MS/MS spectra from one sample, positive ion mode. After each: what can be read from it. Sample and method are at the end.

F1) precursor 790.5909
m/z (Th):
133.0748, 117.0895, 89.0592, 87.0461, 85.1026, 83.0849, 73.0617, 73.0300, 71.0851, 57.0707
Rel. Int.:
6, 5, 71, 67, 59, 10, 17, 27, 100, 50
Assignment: Ion C39H84NO14+, likely [M+NH4]+ of C39H80O14; structure open. It comes off at 27.5 min.
Peak assignments: 57.0707 C4H9+; 71.0851 C5H11+; 73.0300 C3H5O2+; 83.0849 C6H11+; 85.1026 C6H13+; 89.0592 C4H9O2+; 117.0895 C6H13O2+
Candidates for C39H80O14 [M+NH4]+, with the chance of each: 15% CCCCCCCCCCOCC(C)OCC(C)OCC(C)OCCOCCOCCOCCOCCOCCOCCOCCOCCOCCO (in silico); 3% CCCCCCCCCCCCCOCCOCCOCCOCCOCCOCCOCCOCCOCCOCCOCCOCCOCCO; 82% other

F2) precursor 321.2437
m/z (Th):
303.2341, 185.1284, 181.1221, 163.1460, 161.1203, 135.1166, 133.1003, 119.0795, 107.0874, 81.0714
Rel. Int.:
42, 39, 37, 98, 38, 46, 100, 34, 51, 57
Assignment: Ion C20H33O3+, likely [M+H]+ of C20H32O3; structure open. It comes off at 26.8 min.
Peak assignments: 81.0714 C6H9+; 133.1003 C10H13+; 135.1166 C10H15+; 163.1460 C12H19+; 181.1221 C11H17O2+; 303.2341 C20H31O2+ (loss of H2O)

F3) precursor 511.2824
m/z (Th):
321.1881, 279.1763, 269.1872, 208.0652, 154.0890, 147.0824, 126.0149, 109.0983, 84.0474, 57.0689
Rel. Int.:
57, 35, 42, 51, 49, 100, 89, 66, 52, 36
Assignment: By mass alone: 57.0689 C4H9+. It comes off at 27.4 min.

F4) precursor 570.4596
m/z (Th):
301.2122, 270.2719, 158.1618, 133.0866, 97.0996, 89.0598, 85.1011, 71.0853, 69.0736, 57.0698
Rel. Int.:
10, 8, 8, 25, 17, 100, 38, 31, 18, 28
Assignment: [M+NH4]+ of C29H60O9; a weak lead is CCCCCCCCCCCCCOCCOCCOCCOCCOCCOCCOCCOCCO or something close to it. It comes off at 27.7 min.
Peak assignments: 57.0698 C4H9+; 71.0853 C5H11+; 85.1011 C6H13+; 89.0598 C4H9O2+; 97.0996 C7H13+; 133.0866 C6H13O3+; 301.2122 C20H29O2+
Candidates for C29H60O9 [M+NH4]+, with the chance of each: 51% CCCCCCCCCCCCCOCCOCCOCCOCCOCCOCCOCCOCCO; 5% CC(C)CCCCCCCCCCOCCOCCOCCOCCOCCOCCOCCOCCO; 4% CCCCCCCCCCCC(C)OCCOCCOCCOCCOCCOCCOCCOCCO; 40% other

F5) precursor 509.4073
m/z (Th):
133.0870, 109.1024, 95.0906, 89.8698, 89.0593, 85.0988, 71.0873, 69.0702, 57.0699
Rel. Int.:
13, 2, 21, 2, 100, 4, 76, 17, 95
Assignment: Tentative composition C27H57O8+. This ion alone may not settle the call. It comes off at 27.7 min.
Peak assignments: 57.0699 C4H9+; 69.0702 C5H9+

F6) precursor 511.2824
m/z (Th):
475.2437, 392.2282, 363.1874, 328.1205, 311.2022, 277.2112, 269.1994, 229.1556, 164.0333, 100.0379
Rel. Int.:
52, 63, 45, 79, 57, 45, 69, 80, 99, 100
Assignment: Unknown. It comes off at 27.2 min.

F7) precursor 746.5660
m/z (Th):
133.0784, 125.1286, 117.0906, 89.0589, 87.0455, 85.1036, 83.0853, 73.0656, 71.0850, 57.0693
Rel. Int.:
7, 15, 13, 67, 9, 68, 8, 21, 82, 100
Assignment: Tentative composition C37H80NO13+. It comes off at 27.5 min.
Peak assignments: 57.0693 C4H9+; 71.0850 C5H11+; 73.0656 C4H9O+; 83.0853 C6H11+; 87.0455 C4H7O2+; 89.0589 C4H9O2+; 117.0906 C6H13O2+
Candidates for C37H76O13 [M+NH4]+, with the chance of each: 14% CCCCCCCCCCCCCOCCOCCOCCOCCOCCOCCOCCOCCOCCOCCOCCOCCO; 3% CCCCCCCCCCCCOCCOCCOCCOCCOCCOCCOCCOCCOCCOCCOCCOCCOC; 3% CCCCCCCCCCCOCCOCCOCCOCCOCCOCCOCCOCCOCCOCCOCCOCCOCC (in silico); 80% other

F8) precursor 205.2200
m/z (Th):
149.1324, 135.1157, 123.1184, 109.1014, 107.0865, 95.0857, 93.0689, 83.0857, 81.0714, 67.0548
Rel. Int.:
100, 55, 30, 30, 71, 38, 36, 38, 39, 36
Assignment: No confident match or formula. It comes off at 27.0 min.

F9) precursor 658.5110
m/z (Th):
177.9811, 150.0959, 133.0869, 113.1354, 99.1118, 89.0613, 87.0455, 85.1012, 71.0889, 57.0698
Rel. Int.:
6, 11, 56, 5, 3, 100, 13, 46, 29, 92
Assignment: [M+NH4]+ of C33H68O11; a weak lead is C13-Alcohol-10-ethoxylate, CCCCCCCCCCCCCOCCOCCOCCOCCOCCOCCOCCOCCOCCOCCO or something close to it. Class: Organooxygen compounds. It comes off at 27.6 min.
Peak assignments: 57.0698 C4H9+; 85.1012 C6H13+; 87.0455 C4H7O2+; 89.0613 C4H9O2+; 133.0869 C6H13O3+
Candidates for C33H68O11 [M+NH4]+, with the chance of each: 38% C13-Alcohol-10-ethoxylate, CCCCCCCCCCCCCOCCOCCOCCOCCOCCOCCOCCOCCOCCOCCO; 4% CC(C)CCCCCCCCCCOCCOCCOCCOCCOCCOCCOCCOCCOCCOCCO; 58% other

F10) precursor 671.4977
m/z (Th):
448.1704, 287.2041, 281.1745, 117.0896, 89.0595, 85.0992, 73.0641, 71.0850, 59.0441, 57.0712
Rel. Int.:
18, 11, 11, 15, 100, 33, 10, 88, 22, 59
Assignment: Ion C34H71O12+, likely [M+H]+ of C34H70O12; structure open. It comes off at 27.3 min.
Peak assignments: 57.0712 C4H9+; 71.0850 C5H11+; 73.0641 C4H9O+; 85.0992 C6H13+; 89.0595 C4H9O2+; 117.0896 C6H13O2+; 281.1745 C16H25O4+
Candidates for C34H70O12 [M+H]+, with the chance of each: 52% CCCCCCCCCCCCOCCOCCOCCOCCOCCOCCOCCOCCOCCOCCOCCO; 48% other

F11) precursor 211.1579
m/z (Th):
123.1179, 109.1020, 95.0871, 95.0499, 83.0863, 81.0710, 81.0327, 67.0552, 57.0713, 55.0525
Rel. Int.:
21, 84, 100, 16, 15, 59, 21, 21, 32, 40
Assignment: Not annotated. It comes off at 27.0 min.

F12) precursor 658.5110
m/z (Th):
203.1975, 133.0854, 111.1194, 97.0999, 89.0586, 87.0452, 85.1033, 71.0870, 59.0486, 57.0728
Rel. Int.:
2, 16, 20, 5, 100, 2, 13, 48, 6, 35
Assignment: [M+NH4]+ of C33H68O11; a weak lead is C13-Alcohol-10-ethoxylate, CCCCCCCCCCCCCOCCOCCOCCOCCOCCOCCOCCOCCOCCOCCO or something close to it. Class: Organooxygen compounds. A better scan would help confirm this. It comes off at 27.6 min.
Peak assignments: 59.0486 C3H7O+; 71.0870 C5H11+; 89.0586 C4H9O2+; 97.0999 C7H13+; 133.0854 C6H13O3+
Candidates for C33H68O11 [M+NH4]+, with the chance of each: 34% C13-Alcohol-10-ethoxylate, CCCCCCCCCCCCCOCCOCCOCCOCCOCCOCCOCCOCCOCCOCCO; 3% CC(C)CCCCCCCCCCOCCOCCOCCOCCOCCOCCOCCOCCOCCOCCO; 63% other

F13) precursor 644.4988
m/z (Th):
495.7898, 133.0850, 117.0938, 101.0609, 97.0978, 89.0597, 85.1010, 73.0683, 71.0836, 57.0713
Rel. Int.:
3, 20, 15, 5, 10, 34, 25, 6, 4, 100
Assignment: [M+NH4]+ of C32H66O11; a weak lead is CCCCCCCCCCCCOCCOCCOCCOCCOCCOCCOCCOCCOCCOCCO or something close to it. It comes off at 27.2 min.
Peak assignments: 57.0713 C4H9+; 71.0836 C5H11+; 85.1010 C6H13+; 89.0597 C4H9O2+; 101.0609 C5H9O2+; 133.0850 C6H13O3+
Candidates for C32H66O11 [M+NH4]+, with the chance of each: 51% CCCCCCCCCCCCOCCOCCOCCOCCOCCOCCOCCOCCOCCOCCO; 49% other

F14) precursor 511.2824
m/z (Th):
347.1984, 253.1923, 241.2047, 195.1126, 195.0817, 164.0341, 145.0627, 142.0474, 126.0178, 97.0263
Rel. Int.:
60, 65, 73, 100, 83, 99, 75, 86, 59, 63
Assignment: Unassigned. It comes off at 27.6 min.

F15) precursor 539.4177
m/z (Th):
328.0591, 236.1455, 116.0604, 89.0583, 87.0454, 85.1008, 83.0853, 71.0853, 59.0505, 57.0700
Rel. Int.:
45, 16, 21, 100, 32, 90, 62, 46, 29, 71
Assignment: [M+H]+ of C28H58O9; probably Octaethylene glycol monododecyl ether, CCCCCCCCCCCCOCCOCCOCCOCCOCCOCCOCCOCCO or a near isomer. It comes off at 27.4 min.
Peak assignments: 57.0700 C4H9+; 59.0505 C3H7O+; 71.0853 C5H11+; 83.0853 C6H11+; 85.1008 C6H13+; 87.0454 C4H7O2+; 89.0583 C4H9O2+
Candidates for C28H58O9 [M+H]+, with the chance of each: 72% Octaethylene glycol monododecyl ether, CCCCCCCCCCCCOCCOCCOCCOCCOCCOCCOCCOCCO; 28% other

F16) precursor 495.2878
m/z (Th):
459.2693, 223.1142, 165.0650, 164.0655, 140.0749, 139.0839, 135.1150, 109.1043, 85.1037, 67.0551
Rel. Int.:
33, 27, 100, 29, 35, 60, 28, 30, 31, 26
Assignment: Precursor loses 2 H2O to 459.2693. By mass alone: 67.0551 C5H7+. It comes off at 27.4 min.

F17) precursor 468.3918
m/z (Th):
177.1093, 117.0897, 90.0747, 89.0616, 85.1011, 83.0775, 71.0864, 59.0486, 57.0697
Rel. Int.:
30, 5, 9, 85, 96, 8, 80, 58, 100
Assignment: Ion C24H54NO7+, likely [M+NH4]+ of C24H50O7; structure open. It comes off at 27.5 min.
Peak assignments: 57.0697 C4H9+; 59.0486 C3H7O+; 71.0864 C5H11+; 85.1011 C6H13+; 117.0897 C6H13O2+
Candidates for C24H50O7 [M+NH4]+, with the chance of each: 45% Hexaethylene glycol monododecyl ether, CCCCCCCCCCCCOCCOCCOCCOCCOCCOCCO; 55% other

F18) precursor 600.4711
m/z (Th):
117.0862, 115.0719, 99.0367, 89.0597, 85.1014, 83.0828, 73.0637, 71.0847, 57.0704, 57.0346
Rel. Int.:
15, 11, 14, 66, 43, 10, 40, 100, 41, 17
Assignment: [M+NH4]+ of C30H62O10; probably Polidocanol, CCCCCCCCCCCCOCCOCCOCCOCCOCCOCCOCCOCCOCCO or a near isomer. It comes off at 27.5 min.
Peak assignments: 57.0346 C3H5O+; 57.0704 C4H9+; 71.0847 C5H11+; 73.0637 C4H9O+; 85.1014 C6H13+; 89.0597 C4H9O2+
Candidates for C30H62O10 [M+NH4]+, with the chance of each: 84% Polidocanol, CCCCCCCCCCCCOCCOCCOCCOCCOCCOCCOCCOCCOCCO; 16% other

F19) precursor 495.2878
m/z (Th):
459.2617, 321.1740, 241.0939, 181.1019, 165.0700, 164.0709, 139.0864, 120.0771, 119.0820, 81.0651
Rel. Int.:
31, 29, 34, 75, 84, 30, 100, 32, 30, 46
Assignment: Precursor loses 2 H2O to 459.2617. Tentative formulas, best first: C26H43N2O5S+ (score 0.09, explains 94%). It comes off at 27.0 min.

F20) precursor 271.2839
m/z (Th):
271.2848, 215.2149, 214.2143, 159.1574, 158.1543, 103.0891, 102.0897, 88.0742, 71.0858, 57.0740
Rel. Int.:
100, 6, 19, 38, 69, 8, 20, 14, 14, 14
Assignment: By mass alone: 71.0858 C5H11+. It comes off at 27.7 min.

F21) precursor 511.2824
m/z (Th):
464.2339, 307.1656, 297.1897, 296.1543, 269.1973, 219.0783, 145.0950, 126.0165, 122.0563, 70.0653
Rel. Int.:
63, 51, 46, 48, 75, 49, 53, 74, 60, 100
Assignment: By mass alone: 145.0950 C6H13N2O2+, 70.0653 C4H8N+. It comes off at 27.4 min.

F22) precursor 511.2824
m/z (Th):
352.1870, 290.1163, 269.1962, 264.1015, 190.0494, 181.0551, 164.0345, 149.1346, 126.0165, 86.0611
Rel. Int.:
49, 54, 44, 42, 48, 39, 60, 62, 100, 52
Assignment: By mass alone: 86.0611 C4H8NO+. It comes off at 27.2 min.

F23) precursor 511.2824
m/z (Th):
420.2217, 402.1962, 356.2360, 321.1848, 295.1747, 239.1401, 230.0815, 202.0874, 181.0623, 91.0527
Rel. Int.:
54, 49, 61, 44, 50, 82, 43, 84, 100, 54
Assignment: Precursor loses C3H9NO2 to 420.2217. It comes off at 27.0 min.

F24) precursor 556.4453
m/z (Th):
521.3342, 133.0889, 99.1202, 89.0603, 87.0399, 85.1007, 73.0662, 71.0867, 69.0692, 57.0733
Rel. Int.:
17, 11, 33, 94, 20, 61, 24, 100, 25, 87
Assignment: [M+NH4]+ of C28H58O9; a weak lead is Octaethylene glycol monododecyl ether, CCCCCCCCCCCCOCCOCCOCCOCCOCCOCCOCCOCCO or something close to it. It comes off at 27.3 min.
Peak assignments: 69.0692 C5H9+; 71.0867 C5H11+; 73.0662 C4H9O+; 85.1007 C6H13+; 89.0603 C4H9O2+
Candidates for C28H58O9 [M+NH4]+, with the chance of each: 70% Octaethylene glycol monododecyl ether, CCCCCCCCCCCCOCCOCCOCCOCCOCCOCCOCCOCCO; 3% CCCCCCCCCCOCCOCCOCCOCCOCCOCCOCCOCCOCC; 27% other

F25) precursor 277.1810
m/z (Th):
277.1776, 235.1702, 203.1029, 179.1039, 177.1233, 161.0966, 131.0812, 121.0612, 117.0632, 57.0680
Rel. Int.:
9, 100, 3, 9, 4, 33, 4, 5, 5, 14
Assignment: Ion C17H25O3+, likely [M+H]+ of C17H24O3; structure open. It comes off at 27.0 min.
Peak assignments: 57.0680 C4H9+; 161.0966 C11H13O+; 235.1702 C15H23O2+ (loss of C2H2O); 277.1776 precursor
Candidates for C17H24O3 [M+H]+, with the chance of each: 6% (2,6-ditert-butyl-4-formylphenyl) acetate, CC(=O)Oc1c(C(C)(C)C)cc(C=O)cc1C(C)(C)C; 4% (2,4-ditert-butyl-6-formylphenyl) acetate, CC(=O)Oc1c(C=O)cc(C(C)(C)C)cc1C(C)(C)C; 4% (3,6-ditert-butyl-2-formylphenyl) acetate, CC(=O)Oc1c(C(C)(C)C)ccc(C(C)(C)C)c1C=O; 86% other

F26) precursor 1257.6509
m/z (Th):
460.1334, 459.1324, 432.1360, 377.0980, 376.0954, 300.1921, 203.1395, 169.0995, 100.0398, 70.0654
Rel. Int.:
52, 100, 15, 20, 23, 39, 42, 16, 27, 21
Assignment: Ion C62H89N12O16+, likely [M+H]+ of C62H88N12O16; structure open. Class: Peptidomimetics. It comes off at 26.7 min.
Peak assignments: 70.0654 C4H8N+; 100.0398 C4H6NO2+; 169.0995 C13H13+; 203.1395 C9H19N2O3+
Candidates, with the chance of each: 6% Cc1c2oc3c(C)ccc(C(=O)NC4C(=O)NC(C(C)C)C(=O)N5CCCC5C(=O)N(C)CC(=O)N(C)C(C(C)C)C(=O)OC4C)c3nc-2c(C(=O)NC2C(=O)NC(C(C)C)C(=O)N3CCCC3C(=O)N(C)CC(=O)N(C)C(C(C)C)C(=O)OC2C)cc1=O as [M+NH4]+; 5% Cc1c2oc3c(C)ccc(C(=O)NC4C(=O)NC(C(C)C)C(=O)N5CCCC5C(=O)N(C)CC(=O)N(C)C(C(C)C)C(O)OC4C)c3nc-2c(C(=O)NC2C(=O)NC(C(C)C)C(=O)N3CCCC3C(=O)N(C)CC(=O)N(C)C(C(C)C)C(=O)OC2C)c(N)c1=O as [M+H]+ (in silico); 89% other

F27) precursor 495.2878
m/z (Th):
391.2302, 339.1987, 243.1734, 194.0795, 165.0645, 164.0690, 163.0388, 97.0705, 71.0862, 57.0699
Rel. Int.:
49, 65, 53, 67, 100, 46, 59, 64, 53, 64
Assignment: By mass alone: 71.0862 C5H11+, 57.0699 C4H9+. It comes off at 27.4 min.

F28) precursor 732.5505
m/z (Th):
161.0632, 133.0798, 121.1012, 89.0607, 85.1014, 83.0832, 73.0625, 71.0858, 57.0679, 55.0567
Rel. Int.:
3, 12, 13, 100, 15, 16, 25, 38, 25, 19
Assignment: [M+NH4]+ of C36H74O13; a weak lead is CCCCCCCCCCCCOCCOCCOCCOCCOCCOCCOCCOCCOCCOCCOCCOCCO or something close to it. Class: Organooxygen compounds. It comes off at 27.1 min.
Peak assignments: 57.0679 C4H9+; 71.0858 C5H11+; 85.1014 C6H13+; 89.0607 C4H9O2+; 121.1012 C9H13+
Candidates for C36H74O13 [M+NH4]+, with the chance of each: 32% CCCCCCCCCCCCOCCOCCOCCOCCOCCOCCOCCOCCOCCOCCOCCOCCO; 68% other

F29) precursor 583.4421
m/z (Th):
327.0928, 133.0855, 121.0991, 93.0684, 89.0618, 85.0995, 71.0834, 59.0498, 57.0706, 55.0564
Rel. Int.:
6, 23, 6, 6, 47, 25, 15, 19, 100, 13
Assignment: [M+H]+ of C30H62O10; probably Polidocanol, CCCCCCCCCCCCOCCOCCOCCOCCOCCOCCOCCOCCOCCO or a near isomer. It comes off at 27.3 min.
Peak assignments: 57.0706 C4H9+; 59.0498 C3H7O+; 85.0995 C6H13+; 93.0684 C7H9+; 121.0991 C9H13+; 133.0855 C6H13O3+
Candidates for C30H62O10 [M+H]+, with the chance of each: 44% Polidocanol, CCCCCCCCCCCCOCCOCCOCCOCCOCCOCCOCCOCCOCCO; 13% CCCCCCCCCCOCC(C)OCC(C)OCCOCCOCCOCCOCCOCCOCCO; 43% other

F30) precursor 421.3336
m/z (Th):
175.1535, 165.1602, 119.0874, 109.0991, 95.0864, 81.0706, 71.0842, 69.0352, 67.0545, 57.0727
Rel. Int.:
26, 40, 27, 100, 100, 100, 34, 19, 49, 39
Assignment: By mass alone: 95.0864 C7H11+, 81.0706 C6H9+, 71.0842 C5H11+, 69.0352 C4H5O+. It comes off at 27.0 min.

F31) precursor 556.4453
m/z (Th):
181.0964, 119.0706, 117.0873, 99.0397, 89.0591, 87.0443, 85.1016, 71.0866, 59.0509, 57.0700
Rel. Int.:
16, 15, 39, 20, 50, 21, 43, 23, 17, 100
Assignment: [M+NH4]+ of C28H58O9; a weak lead is Octaethylene glycol monododecyl ether, CCCCCCCCCCCCOCCOCCOCCOCCOCCOCCOCCOCCO or something close to it. It comes off at 27.5 min.
Peak assignments: 57.0700 C4H9+; 59.0509 C3H7O+; 71.0866 C5H11+; 85.1016 C6H13+; 87.0443 C4H7O2+; 89.0591 C4H9O2+; 119.0706 C5H11O3+
Candidates for C28H58O9 [M+NH4]+, with the chance of each: 66% Octaethylene glycol monododecyl ether, CCCCCCCCCCCCOCCOCCOCCOCCOCCOCCOCCOCCO; 3% CCCCCCCCCCOCCOCCOCCOCCOCCOCCOCCOCCOCC; 31% other

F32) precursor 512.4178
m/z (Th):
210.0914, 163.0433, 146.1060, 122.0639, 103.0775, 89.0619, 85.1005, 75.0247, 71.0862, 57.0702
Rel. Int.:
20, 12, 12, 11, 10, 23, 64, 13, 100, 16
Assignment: [M+NH4]+ of C26H54O8; probably Dodecylheptaglycol, CCCCCCCCCCCCOCCOCCOCCOCCOCCOCCOCCO or a near isomer. It comes off at 27.5 min.
Peak assignments: 57.0702 C4H9+; 71.0862 C5H11+; 85.1005 C6H13+
Candidates for C26H54O8 [M+NH4]+, with the chance of each: 71% Dodecylheptaglycol, CCCCCCCCCCCCOCCOCCOCCOCCOCCOCCOCCO; 29% other

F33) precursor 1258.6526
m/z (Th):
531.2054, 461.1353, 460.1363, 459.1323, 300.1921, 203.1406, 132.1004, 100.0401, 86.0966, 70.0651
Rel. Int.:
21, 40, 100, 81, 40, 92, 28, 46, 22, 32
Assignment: [M+H]+ of C62H88N12O16; a weak lead is CCC(C)C1NC(=O)C(NC(=O)c2ccc(C)c3oc4c(C)c(=O)c(N)c(C(=O)NC5C(=O)NC(C(C)CC)C(=O)N6CCCC6C(=O)N(C)CC(=O)N(C)C(C(C)C)C(=O)OC5C)c-4nc23)C(C)OC(=O)C(C(C)C)N(C)C(=O)CN(C)C(=O)CN(C)C1=O or something close to it. What was isolated is the M+1 isotope of that ion. It comes off at 26.8 min.

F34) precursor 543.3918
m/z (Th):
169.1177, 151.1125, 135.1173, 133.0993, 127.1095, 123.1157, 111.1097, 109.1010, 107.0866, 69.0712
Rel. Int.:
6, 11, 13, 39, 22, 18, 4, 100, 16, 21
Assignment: Tentative composition C30H55O8+. It comes off at 27.7 min.
Peak assignments: 69.0712 C5H9+; 107.0866 C8H11+; 109.1010 C8H13+; 123.1157 C9H15+; 133.0993 C10H13+; 135.1173 C10H15+; 151.1125 C10H15O+

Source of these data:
Sample origin: Nocardia sp.
MS platform: 6530A Q-TOF LC/MS
Latitude and longitude as deposited: 26.59 N, 102.03 W
Strain: CC227C
Project: Mexican Actinobacterial Isolates
